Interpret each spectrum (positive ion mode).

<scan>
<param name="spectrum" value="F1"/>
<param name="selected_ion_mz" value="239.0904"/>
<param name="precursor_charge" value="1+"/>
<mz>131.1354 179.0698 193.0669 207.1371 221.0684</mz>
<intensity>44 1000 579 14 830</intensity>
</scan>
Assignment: Tentative composition C12H15O5+. A better scan would help confirm this. Some main peaks are unassigned, so the spectrum may be mixed. RT = 613 s

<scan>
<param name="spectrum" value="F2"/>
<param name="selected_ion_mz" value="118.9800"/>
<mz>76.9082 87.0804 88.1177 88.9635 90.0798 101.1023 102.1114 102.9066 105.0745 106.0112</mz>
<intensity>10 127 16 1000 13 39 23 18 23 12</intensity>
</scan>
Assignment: Reads as inorganic or metal-containing ion. A better scan would help confirm this. (p = 0.78). RT = 613 s

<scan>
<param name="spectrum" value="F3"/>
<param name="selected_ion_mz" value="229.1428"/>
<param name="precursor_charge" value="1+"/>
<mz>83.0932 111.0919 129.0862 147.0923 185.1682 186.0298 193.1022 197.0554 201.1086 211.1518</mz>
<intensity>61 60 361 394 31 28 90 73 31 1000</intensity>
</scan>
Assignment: Tentative composition C12H21O4+. A better scan would help confirm this. Some main peaks are unassigned, so the spectrum may be mixed. RT = 613 s

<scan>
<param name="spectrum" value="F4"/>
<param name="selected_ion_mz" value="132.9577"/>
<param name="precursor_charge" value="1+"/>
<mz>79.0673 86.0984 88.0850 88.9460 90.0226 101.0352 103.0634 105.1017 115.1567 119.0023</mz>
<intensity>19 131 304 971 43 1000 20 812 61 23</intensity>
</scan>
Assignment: Reads as inorganic or metal-containing ion. A better scan would help confirm this. (p = 0.71). RT = 613 s

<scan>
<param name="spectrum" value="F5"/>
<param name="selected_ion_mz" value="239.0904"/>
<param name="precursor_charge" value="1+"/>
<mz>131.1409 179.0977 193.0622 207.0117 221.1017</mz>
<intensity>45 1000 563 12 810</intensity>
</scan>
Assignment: Tentative composition C12H15O5+. A better scan would help confirm this. Some main peaks are unassigned, so the spectrum may be mixed. RT = 614 s

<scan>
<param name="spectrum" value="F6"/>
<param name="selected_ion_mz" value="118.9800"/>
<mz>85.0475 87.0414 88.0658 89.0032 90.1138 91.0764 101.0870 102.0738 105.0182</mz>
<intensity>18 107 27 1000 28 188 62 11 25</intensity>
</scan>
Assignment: Reads as inorganic or metal-containing ion. A better scan would help confirm this. (p = 0.78). RT = 614 s

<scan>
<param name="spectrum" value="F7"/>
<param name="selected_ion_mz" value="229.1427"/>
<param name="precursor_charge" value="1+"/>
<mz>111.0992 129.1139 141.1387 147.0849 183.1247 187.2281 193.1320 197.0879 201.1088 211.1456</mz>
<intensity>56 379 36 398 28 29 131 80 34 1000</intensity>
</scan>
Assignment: Ion formula C12H21O4+; adduct and structure open. A better scan would help confirm this. Some main peaks are unassigned, so the spectrum may be mixed. RT = 614 s

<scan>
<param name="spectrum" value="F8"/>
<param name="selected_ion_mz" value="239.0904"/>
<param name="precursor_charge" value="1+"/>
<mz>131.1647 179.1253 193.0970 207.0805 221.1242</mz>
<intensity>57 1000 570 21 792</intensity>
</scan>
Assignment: Tentative composition C12H15O5+. A better scan would help confirm this. Some main peaks are unassigned, so the spectrum may be mixed. RT = 614 s

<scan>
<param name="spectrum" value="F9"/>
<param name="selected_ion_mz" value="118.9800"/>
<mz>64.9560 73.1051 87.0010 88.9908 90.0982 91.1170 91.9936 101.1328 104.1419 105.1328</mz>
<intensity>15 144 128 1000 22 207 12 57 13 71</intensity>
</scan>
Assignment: Reads as inorganic or metal-containing ion. A better scan would help confirm this. (p = 0.78). RT = 615 s

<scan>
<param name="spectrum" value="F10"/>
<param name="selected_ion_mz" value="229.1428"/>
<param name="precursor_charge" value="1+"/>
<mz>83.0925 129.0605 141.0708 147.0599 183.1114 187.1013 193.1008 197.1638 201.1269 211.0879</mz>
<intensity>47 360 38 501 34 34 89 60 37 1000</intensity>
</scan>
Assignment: Tentative composition C12H21O4+. A better scan would help confirm this. Some main peaks are unassigned, so the spectrum may be mixed. RT = 615 s

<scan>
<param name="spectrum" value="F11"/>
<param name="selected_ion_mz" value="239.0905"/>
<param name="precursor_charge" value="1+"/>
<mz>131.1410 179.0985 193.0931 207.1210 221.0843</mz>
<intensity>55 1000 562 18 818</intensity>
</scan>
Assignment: Tentative composition C12H15O5+. A better scan would help confirm this. Some main peaks are unassigned, so the spectrum may be mixed. RT = 615 s

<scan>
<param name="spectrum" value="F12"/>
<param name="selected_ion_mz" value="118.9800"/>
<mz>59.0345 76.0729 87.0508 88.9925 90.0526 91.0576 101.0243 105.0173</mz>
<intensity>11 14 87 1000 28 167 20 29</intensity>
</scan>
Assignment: Reads as inorganic or metal-containing ion. A better scan would help confirm this. (p = 0.78). RT = 616 s

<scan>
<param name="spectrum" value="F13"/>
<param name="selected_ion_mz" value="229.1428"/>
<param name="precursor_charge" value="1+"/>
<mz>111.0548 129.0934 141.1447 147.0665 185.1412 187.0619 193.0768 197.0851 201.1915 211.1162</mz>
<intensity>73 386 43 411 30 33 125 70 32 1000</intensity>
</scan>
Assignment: Ion formula C12H21O4+; adduct and structure open. A better scan would help confirm this. Some main peaks are unassigned, so the spectrum may be mixed. RT = 616 s

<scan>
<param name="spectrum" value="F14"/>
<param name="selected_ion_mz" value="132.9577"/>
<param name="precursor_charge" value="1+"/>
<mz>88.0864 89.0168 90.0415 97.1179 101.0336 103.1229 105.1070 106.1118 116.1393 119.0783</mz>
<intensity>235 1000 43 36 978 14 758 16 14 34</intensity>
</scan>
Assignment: Reads as inorganic or metal-containing ion. A better scan would help confirm this. (p = 0.76). RT = 616 s

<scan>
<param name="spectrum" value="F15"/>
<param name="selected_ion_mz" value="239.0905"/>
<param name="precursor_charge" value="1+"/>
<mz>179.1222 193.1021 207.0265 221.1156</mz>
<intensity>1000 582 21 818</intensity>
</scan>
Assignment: Ion formula C12H15O5+; adduct and structure open. A better scan would help confirm this. Some main peaks are unassigned, so the spectrum may be mixed. RT = 616 s

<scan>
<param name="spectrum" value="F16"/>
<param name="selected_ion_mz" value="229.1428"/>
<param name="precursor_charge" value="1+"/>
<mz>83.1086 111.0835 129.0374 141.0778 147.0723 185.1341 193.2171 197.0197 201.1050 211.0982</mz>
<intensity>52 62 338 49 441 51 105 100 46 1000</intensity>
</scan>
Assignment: Tentative composition C12H21O4+. A better scan would help confirm this. Some main peaks are unassigned, so the spectrum may be mixed. RT = 617 s

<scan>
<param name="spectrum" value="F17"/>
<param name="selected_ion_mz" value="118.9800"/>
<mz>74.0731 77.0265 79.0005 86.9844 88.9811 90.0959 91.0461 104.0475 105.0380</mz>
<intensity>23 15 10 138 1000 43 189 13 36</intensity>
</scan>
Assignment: Reads as inorganic or metal-containing ion. (p = 0.80). RT = 617 s

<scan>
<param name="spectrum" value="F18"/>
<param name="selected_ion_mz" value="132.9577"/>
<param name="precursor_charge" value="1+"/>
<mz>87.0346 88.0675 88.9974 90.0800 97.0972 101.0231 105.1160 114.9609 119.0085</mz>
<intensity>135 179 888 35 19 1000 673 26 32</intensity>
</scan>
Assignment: Reads as inorganic or metal-containing ion. A better scan would help confirm this. (p = 0.73). RT = 617 s

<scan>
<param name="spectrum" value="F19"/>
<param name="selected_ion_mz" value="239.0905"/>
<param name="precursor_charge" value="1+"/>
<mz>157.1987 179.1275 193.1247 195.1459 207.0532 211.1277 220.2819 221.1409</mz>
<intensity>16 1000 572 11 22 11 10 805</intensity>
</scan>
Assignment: Tentative composition C12H15O5+. A better scan would help confirm this. Some main peaks are unassigned, so the spectrum may be mixed. RT = 617 s

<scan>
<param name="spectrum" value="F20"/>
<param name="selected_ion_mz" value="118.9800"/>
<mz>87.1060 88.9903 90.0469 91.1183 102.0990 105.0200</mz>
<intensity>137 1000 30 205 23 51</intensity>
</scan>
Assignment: Reads as inorganic or metal-containing ion. A better scan would help confirm this. (p = 0.78). RT = 618 s

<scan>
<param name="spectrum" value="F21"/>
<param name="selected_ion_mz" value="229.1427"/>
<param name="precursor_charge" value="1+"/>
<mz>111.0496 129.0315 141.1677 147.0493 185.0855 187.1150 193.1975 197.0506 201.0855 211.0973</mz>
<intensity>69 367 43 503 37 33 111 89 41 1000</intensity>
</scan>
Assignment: Tentative composition C12H21O4+. A better scan would help confirm this. Some main peaks are unassigned, so the spectrum may be mixed. RT = 618 s

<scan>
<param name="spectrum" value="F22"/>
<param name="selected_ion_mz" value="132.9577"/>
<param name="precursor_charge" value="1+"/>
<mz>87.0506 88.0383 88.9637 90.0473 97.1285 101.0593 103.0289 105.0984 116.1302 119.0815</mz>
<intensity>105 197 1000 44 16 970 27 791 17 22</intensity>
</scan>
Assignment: Reads as inorganic or metal-containing ion. A better scan would help confirm this. (p = 0.74). RT = 618 s

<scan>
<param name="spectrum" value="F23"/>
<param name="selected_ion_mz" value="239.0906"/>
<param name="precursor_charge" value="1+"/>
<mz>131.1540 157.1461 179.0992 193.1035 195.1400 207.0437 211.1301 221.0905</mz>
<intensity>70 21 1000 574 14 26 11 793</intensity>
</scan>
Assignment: Tentative composition C12H15O5+. A better scan would help confirm this. Some main peaks are unassigned, so the spectrum may be mixed. RT = 618 s

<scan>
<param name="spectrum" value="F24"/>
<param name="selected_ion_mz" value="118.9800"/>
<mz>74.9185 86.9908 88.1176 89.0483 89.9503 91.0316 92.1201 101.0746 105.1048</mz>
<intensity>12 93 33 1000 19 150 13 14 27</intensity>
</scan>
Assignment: Reads as inorganic or metal-containing ion. A better scan would help confirm this. (p = 0.78). RT = 619 s

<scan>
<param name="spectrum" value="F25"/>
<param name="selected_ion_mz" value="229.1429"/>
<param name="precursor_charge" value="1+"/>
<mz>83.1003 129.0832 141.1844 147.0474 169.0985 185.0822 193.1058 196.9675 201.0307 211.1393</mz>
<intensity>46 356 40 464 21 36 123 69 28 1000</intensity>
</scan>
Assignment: Tentative composition C12H21O4+. Some main peaks are unassigned, so the spectrum may be mixed. RT = 619 s

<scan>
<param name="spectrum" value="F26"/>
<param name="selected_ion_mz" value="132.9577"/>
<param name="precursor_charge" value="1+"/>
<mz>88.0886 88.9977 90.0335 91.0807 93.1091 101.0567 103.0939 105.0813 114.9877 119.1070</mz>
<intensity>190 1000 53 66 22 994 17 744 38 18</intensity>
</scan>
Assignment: Reads as inorganic or metal-containing ion. A better scan would help confirm this. (p = 0.65). RT = 619 s

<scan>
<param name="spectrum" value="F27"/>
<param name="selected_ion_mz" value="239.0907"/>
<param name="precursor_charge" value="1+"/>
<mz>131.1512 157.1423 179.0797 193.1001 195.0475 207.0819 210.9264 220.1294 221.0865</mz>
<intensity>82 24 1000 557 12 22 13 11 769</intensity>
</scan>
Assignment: Tentative composition C12H15O5+. A better scan would help confirm this. Some main peaks are unassigned, so the spectrum may be mixed. RT = 619 s

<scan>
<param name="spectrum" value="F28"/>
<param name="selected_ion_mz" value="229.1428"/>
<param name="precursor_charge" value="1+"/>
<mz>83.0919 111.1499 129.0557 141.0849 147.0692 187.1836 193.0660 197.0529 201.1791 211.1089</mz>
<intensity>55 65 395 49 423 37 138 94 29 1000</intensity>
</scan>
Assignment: Tentative composition C12H21O4+. A better scan would help confirm this. Some main peaks are unassigned, so the spectrum may be mixed. RT = 619 s

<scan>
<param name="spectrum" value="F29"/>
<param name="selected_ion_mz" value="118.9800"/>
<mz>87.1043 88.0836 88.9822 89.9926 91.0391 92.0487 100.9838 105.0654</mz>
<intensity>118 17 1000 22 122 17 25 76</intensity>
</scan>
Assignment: Reads as inorganic or metal-containing ion. A better scan would help confirm this. (p = 0.78). RT = 620 s

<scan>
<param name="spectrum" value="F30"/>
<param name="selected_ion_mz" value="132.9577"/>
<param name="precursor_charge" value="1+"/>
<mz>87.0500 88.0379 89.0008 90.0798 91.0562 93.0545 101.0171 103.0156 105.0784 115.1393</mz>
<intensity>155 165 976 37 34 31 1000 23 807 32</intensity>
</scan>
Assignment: Reads as inorganic or metal-containing ion. A better scan would help confirm this. (p = 0.72). RT = 620 s

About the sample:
Sample origin: Homo sapiens
Acquired on: LTQ Orbitrap Velos (Thermo Scientific)
Material: maternal plasma
Study: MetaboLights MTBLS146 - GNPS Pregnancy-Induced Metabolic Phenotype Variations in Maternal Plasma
